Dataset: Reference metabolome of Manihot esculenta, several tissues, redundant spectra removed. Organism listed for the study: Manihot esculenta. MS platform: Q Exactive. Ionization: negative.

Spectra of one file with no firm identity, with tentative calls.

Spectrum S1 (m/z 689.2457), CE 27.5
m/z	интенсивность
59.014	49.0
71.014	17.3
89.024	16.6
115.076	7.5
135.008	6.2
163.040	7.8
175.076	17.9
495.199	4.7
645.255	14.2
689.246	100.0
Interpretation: Losses from the precursor: CO2 to 645.255. Small ions: 115.076 C6H11O2-, 89.024 C3H5O3-, 71.014 C3H3O2-, 59.014 C2H3O2-. Formula candidates: C35H37N4O11- (score 0.11, explains 82%).

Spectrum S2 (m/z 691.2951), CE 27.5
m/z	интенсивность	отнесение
71.014	18.7	C3H3O2-
88.040	13.9	C3H6NO2-
96.960	100.0	HO4S-
113.072	25.3	C5H9N2O-
146.061	24.0	C9H8NO-
151.087	23.4	C8H11N2O-
298.156	38.8	C17H20N3O2-
316.166	13.6	C17H22N3O3-
576.268	40.7	C36H38N3O2S-
691.295	59.5	precursor
Interpretation: Tentative composition C40H43N4O5S-.

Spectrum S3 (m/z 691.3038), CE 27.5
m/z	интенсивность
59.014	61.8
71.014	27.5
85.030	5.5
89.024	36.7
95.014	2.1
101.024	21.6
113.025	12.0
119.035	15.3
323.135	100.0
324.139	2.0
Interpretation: Formula candidates: C29H47N4O15- (score 0.58, explains 100%); C28H51O19- (score 0.40, explains 97%). If C29H47N4O15-: main product ions: 119.035 C4H7O4-, 113.025 C5H5O3-, 101.024 C4H5O3-, 89.024 C3H5O3-, 85.030 C4H5O2-, 71.014 C3H3O2-, 59.014 C2H3O2-.

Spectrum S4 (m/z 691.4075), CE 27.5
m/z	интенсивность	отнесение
59.014	14.0	C2H3O2-
61.988	1.0
71.014	4.9	C3H3O2-
71.050	1.1	C4H7O-
73.029	2.5	C3H5O2-
85.030	3.4	C4H5O2-
89.024	1.2	C3H5O3-
101.024	4.9	C4H5O3-
113.024	1.5	C5H5O3-
691.408	100.0	precursor
Interpretation: Ion C38H59O11-, likely [M-H]- of C38H60O11; structure open.

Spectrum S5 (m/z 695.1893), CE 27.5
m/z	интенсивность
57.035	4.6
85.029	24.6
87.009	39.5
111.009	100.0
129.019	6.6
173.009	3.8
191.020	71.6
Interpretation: Formula candidates: C24H39O23- (score 0.72, explains 93%); C25H35N4O19- (score 0.15, explains 95%). If C24H39O23-: assigned ions: 191.020 C6H7O7-, 129.019 C5H5O4-, 111.009 C5H3O3-, 87.009 C3H3O3-, 85.029 C4H5O2-, 57.035 C3H5O-.

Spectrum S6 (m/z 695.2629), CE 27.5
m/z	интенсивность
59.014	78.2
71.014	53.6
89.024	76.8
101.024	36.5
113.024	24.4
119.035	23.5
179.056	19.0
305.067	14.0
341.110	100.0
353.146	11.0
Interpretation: Formula candidates: C27H43N4O17- (score 0.52, explains 100%). If C27H43N4O17-: peaks explained: 341.110 C13H17N4O7-, 179.056 C6H11O6-, 119.035 C4H7O4-, 113.024 C5H5O3-, 101.024 C4H5O3-, 89.024 C3H5O3-, 71.014 C3H3O2-, 59.014 C2H3O2-.

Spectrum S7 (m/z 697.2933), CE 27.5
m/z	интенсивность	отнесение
59.014	100.0	C2H3O2-
71.014	56.1	C3H3O2-
89.025	78.5	C3H5O3-
101.024	24.2	C4H5O3-
113.025	22.0	C5H5O3-
119.035	26.2	C4H7O4-
130.087	32.3
179.056	20.9	C6H11O6-
316.188	28.1
317.125	23.8	C14H21O8-
Interpretation: Tentative composition C30H49O18-.

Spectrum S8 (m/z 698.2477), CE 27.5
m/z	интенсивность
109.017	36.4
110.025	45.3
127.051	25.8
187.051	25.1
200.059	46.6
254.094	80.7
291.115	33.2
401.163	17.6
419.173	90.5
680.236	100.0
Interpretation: Losses from the precursor: H2O to 680.236. Small ions: 127.051 C5H7N2O2-, 110.025 C5H4NO2-.
